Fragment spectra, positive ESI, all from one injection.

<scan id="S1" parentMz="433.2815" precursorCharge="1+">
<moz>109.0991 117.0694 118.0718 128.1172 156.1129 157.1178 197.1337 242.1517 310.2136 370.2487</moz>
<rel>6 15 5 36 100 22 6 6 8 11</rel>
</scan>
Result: Ion formula probably C23H37N4O4+. It comes off at 2.8 min.
Assigned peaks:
  370.2487: C22H32N3O2+ (CH5NO2 lost)
  156.1129: C7H14N3O+
  128.1172: C6H14N3+
  117.0694: C9H9+

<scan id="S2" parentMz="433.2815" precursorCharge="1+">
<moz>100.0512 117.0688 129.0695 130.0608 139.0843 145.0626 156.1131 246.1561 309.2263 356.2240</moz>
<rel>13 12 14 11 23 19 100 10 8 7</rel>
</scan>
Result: Ion formula probably C23H37N4O4+. This scan alone may not settle the call. It comes off at 2.9 min.
Assigned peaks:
  356.2240: C22H30NO3+ (CH7N3O lost)
  309.2263: C16H29N4O2+
  156.1131: C7H14N3O+
  145.0626: C8H7N3+•
  130.0608: C4H8N3O2+
  129.0695: C10H9+
  117.0688: C9H9+
  100.0512: C3H6N3O+

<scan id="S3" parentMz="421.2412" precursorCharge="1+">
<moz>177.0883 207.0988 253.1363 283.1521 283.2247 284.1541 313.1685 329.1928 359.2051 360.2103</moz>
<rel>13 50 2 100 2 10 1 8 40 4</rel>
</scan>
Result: Likely COCOCN(COC)c1nc(N(COC)COC)nc(N(COC)COC)n1 (C16H32N6O7, [M+H]+). Likely class: Organonitrogen compounds. It comes off at 2.9 min.
Assigned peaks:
  359.2051: C14H27N6O5+ (*CN(COC)c1nc(N(COC)COC)nc(N(COC)COC)n1)
  329.1928: C13H25N6O4+ (C3H8O3 lost)
  207.0988: C8H11N6O+
  177.0883: C7H9N6+
Chance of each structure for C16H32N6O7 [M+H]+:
  0.74 COCOCN(COC)c1nc(N(COC)COC)nc(N(COC)COC)n1
  0.26 other

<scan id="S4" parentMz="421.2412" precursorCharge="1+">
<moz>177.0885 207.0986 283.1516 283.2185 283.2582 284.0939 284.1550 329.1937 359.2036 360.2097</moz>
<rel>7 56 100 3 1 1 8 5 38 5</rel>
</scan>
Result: Likely COCOCN(COC)c1nc(N(COC)COC)nc(N(COC)COC)n1 (C16H32N6O7, [M+H]+). Likely class: Organonitrogen compounds. It comes off at 2.9 min.
Assigned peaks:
  359.2036: C14H27N6O5+ (*CN(COC)c1nc(N(COC)COC)nc(N(COC)COC)n1)
  329.1937: C13H25N6O4+ (C3H8O3 lost)
  177.0885: C7H9N6+
Chance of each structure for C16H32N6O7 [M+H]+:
  0.74 COCOCN(COC)c1nc(N(COC)COC)nc(N(COC)COC)n1
  0.26 other

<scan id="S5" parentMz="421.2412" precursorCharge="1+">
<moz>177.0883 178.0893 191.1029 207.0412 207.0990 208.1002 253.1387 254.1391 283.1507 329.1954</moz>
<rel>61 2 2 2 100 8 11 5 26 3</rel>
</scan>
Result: Likely COCOCN(COC)c1nc(N(COC)COC)nc(N(COC)COC)n1 (C16H32N6O7, [M+H]+). Likely class: Organonitrogen compounds. It comes off at 2.9 min.
Assigned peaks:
  283.1507: C10H23N2O7+
  253.1387: C9H21N2O6+
  207.0990: C8H11N6O+
  177.0883: C7H9N6+
Chance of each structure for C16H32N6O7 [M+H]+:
  0.75 COCOCN(COC)c1nc(N(COC)COC)nc(N(COC)COC)n1
  0.25 other

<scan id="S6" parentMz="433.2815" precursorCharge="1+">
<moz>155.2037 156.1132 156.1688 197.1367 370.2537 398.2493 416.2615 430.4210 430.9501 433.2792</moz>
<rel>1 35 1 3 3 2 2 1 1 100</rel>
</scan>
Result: Ion formula probably C23H37N4O4+. This scan alone may not settle the call. It comes off at 2.9 min.
Assigned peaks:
  433.2792: C23H37N4O4+ (precursor)
  156.1132: C7H14N3O+

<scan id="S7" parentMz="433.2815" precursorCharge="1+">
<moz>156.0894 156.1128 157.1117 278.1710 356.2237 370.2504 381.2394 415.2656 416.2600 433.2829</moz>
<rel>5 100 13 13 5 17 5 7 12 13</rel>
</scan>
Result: Ion formula probably C23H37N4O4+. It comes off at 2.9 min.
Assigned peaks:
  433.2829: C23H37N4O4+ (precursor)
  370.2504: C22H32N3O2+ (CH5NO2 lost)
  356.2237: C22H30NO3+ (CH7N3O lost)
  156.1128: C7H14N3O+

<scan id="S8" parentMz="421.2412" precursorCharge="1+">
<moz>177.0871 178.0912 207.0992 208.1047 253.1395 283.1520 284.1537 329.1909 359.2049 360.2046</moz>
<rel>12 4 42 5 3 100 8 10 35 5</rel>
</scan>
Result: Likely COCOCN(COC)c1nc(N(COC)COC)nc(N(COC)COC)n1 (C16H32N6O7, [M+H]+). Likely class: Organonitrogen compounds. It comes off at 2.9 min.
Assigned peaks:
  359.2049: C14H27N6O5+ (*CN(COC)c1nc(N(COC)COC)nc(N(COC)COC)n1)
  329.1909: C13H25N6O4+ (C3H8O3 lost)
  207.0992: C8H11N6O+
Chance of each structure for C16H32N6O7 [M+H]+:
  0.74 COCOCN(COC)c1nc(N(COC)COC)nc(N(COC)COC)n1
  0.26 other

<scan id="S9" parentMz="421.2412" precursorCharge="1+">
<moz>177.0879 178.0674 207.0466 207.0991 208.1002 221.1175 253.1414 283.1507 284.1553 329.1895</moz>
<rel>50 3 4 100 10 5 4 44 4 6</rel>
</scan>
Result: Likely COCOCN(COC)c1nc(N(COC)COC)nc(N(COC)COC)n1 (C16H32N6O7, [M+H]+). Likely class: Organonitrogen compounds. It comes off at 2.9 min.
Assigned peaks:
  283.1507: C10H23N2O7+
  207.0991: C8H11N6O+
Chance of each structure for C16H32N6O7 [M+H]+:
  0.75 COCOCN(COC)c1nc(N(COC)COC)nc(N(COC)COC)n1
  0.25 other

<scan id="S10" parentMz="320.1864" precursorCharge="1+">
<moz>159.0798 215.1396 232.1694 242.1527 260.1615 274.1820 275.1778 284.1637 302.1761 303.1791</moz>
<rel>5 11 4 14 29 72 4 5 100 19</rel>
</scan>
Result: The ion is C18H26NO4+. This scan alone may not settle the call. It comes off at 2.9 min.

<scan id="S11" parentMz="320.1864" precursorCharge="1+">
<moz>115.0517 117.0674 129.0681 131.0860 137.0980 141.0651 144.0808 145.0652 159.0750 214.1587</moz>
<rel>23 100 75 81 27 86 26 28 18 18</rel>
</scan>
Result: C18H26NO4+; most likely C18H25NO4 as [M+H]+. No structure assigned. Much of the strong signal is not assigned to this ion. It comes off at 2.9 min.

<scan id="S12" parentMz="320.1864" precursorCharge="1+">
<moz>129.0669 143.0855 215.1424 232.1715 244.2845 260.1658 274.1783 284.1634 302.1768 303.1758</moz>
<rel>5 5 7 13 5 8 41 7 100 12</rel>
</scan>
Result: C18H26NO4+; most likely C18H25NO4 as [M+H]+. No structure assigned. It comes off at 3.0 min.
Assigned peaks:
  302.1768: C18H24NO3+ (H2O lost)
  284.1634: C18H22NO2+ (2 H2O lost)
  274.1783: C17H24NO2+ (CH2O2 lost)
  260.1658: C16H22NO2+ (C2H4O2 lost)
  215.1424: C15H19O+
  143.0855: C11H11+
Chance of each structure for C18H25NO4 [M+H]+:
  0.42 Camporidine B, CCCCCCC1CN(O)C2C=CC(=CC=CC(=O)O)C23OC13
  0.58 other

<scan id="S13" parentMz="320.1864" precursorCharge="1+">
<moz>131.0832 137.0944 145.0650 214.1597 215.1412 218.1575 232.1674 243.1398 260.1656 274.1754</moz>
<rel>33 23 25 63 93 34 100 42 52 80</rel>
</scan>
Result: C18H26NO4+; most likely C18H25NO4 as [M+H]+. No structure assigned. It comes off at 3.0 min.
Assigned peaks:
  260.1656: C16H22NO2+ (C2H4O2 lost)
  232.1674: C15H22NO+ (C3H4O3 lost)
  215.1412: C15H19O+
  214.1597: C15H20N+
  145.0650: C10H9O+

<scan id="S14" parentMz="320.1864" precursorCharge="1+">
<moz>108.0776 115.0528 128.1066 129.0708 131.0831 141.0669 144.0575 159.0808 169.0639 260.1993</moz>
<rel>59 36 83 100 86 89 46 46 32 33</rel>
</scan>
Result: C18H26NO4+; most likely C18H25NO4 as [M+H]+. No structure assigned. It comes off at 3.0 min.
Assigned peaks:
  169.0639: C12H9O+
  159.0808: C11H11O+
  144.0575: C10H8O+•
  129.0708: C10H9+
  128.1066: C7H14NO+
  115.0528: C9H7+

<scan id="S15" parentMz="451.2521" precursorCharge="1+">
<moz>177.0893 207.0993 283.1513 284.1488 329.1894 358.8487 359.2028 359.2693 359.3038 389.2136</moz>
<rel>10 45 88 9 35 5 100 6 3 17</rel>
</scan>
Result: Ion formula probably C17H35N6O8+. It comes off at 3.0 min.
Assigned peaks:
  389.2136: C15H29N6O6+ (C2H6O2 lost)
  359.2028: C14H27N6O5+ (C3H8O3 lost)
  284.1488: C14H22NO5+
  283.1513: C10H23N2O7+
  207.0993: C8H11N6O+
Chance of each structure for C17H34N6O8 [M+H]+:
  0.16 COCOCN(COC)c1nc(N(COC)COC)nc(N(COC)COCOC)n1
  0.84 other

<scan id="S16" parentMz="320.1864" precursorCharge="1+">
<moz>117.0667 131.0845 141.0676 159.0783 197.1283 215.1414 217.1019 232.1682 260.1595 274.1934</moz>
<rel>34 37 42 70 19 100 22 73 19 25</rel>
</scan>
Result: C18H26NO4+; most likely C18H25NO4 as [M+H]+. No structure assigned. It comes off at 3.0 min.
Assigned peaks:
  232.1682: C15H22NO+ (C3H4O3 lost)
  217.1019: C17H13+
  215.1414: C15H19O+
  131.0845: C10H11+

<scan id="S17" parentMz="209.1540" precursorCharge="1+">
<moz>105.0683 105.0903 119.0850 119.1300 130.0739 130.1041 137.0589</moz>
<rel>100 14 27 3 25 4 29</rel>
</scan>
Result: The ion is C13H21O2+. This scan alone may not settle the call. Much of the strong signal is not assigned to this ion. It comes off at 3.1 min.

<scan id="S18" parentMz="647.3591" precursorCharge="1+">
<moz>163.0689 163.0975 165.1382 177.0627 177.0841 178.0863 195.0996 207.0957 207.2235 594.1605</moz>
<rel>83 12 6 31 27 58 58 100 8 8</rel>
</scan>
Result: Ion formula probably C40H47N4O4+. This scan alone may not settle the call. Much of the strong signal is not assigned to this ion. It comes off at 3.1 min.

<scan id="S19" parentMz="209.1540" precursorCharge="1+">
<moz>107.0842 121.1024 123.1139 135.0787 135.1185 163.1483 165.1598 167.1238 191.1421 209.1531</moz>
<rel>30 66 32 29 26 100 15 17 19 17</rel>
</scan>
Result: The ion is C13H21O2+. It comes off at 3.1 min.

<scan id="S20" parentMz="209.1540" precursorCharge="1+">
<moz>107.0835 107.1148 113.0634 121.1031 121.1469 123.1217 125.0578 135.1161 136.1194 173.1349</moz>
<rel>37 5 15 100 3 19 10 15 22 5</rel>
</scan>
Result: The ion is C13H21O2+. This scan alone may not settle the call. Much of the strong signal is not assigned to this ion. It comes off at 3.1 min.

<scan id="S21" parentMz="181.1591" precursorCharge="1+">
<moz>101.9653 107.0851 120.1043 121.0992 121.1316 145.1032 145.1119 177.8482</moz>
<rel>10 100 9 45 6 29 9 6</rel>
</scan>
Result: C12H21O+; most likely C12H20O as [M+H]+. No structure assigned. It comes off at 3.1 min.
Assigned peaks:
  107.0851: C8H11+ (C4H10O lost)

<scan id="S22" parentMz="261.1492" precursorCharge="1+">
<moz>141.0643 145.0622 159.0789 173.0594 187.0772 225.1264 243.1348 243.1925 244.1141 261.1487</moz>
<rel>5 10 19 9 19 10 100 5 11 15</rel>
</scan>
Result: Ion formula probably C16H21O3+. This scan alone may not settle the call. It comes off at 3.2 min.

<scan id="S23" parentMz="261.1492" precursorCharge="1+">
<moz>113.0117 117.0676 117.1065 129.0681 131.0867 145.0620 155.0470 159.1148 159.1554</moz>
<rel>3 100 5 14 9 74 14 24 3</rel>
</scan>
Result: Ion formula probably C16H21O3+. Much of the strong signal is not assigned to this ion. It comes off at 3.2 min.

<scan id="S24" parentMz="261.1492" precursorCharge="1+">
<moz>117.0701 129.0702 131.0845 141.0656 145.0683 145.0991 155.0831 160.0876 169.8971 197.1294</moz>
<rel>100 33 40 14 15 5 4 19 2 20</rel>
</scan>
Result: C16H21O3+; most likely C16H20O3 as [M+H]+. No structure assigned. It comes off at 3.2 min.
Assigned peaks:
  160.0876: C11H12O+•
  131.0845: C10H11+
  129.0702: C10H9+
  117.0701: C9H9+
Chance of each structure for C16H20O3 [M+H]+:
  0.17 C=CC(c1ccccc1)C1CC(O)C(OC)CC1=O
  0.07 Lahorenoic acid A, CC(=O)C=Cc1ccccc1CCCCCC(=O)O
  0.76 other

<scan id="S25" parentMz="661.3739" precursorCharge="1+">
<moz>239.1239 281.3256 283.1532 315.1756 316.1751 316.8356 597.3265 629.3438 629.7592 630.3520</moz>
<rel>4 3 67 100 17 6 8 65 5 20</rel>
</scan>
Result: Ion formula probably C40H53O8+. This scan alone may not settle the call. It comes off at 3.5 min.
Assigned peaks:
  630.3520: C39H50O7+•
  629.3438: C39H49O7+ (CH4O lost)
  315.1756: C23H23O+
  283.1532: C15H23O5+

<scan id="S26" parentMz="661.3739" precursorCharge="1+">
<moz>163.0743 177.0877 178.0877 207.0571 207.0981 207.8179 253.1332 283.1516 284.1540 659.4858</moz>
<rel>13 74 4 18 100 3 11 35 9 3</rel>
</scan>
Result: Ion formula probably C40H53O8+. This scan alone may not settle the call. Much of the strong signal is not assigned to this ion. It comes off at 3.5 min.

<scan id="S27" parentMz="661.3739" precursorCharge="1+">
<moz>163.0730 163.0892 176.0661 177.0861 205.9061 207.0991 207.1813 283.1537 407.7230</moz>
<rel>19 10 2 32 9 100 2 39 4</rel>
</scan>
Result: Ion formula probably C40H53O8+. This scan alone may not settle the call. Much of the strong signal is not assigned to this ion. It comes off at 3.6 min.

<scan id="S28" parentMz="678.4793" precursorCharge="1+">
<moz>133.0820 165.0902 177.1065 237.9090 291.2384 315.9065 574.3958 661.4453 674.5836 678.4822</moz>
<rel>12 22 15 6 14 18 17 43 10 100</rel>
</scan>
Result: Ion formula probably C35H68NO11+. This scan alone may not settle the call. It comes off at 4.6 min.

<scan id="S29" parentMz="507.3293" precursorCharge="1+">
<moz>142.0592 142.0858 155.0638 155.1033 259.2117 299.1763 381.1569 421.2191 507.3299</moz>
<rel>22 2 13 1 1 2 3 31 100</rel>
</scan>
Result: Tentatively CCCCCCCC(=O)OC1CCC2(C)OC2C(O)C2=C(C)C(=O)OC2(OC)CC(C)=CCCC1C (C29H46O7, [M+H]+). It comes off at 4.7 min.

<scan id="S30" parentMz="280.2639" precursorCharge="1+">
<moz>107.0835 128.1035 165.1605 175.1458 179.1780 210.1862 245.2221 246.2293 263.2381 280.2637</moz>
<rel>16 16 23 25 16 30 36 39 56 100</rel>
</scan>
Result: Tentatively the lipid FA 18:2 amide (C18H33NO, [M+H]+). It comes off at 4.9 min.

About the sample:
Species: Salinispora pacifica
Instrument: 6520 Quadrupole Time-of-Flight LC/MS
Run details: strain: CNT_855; setting: isolation site: Hawaii; time: day 12; medium: A1 medium; extract: ethyl acetate
Dataset: Salinispora chemotyping project
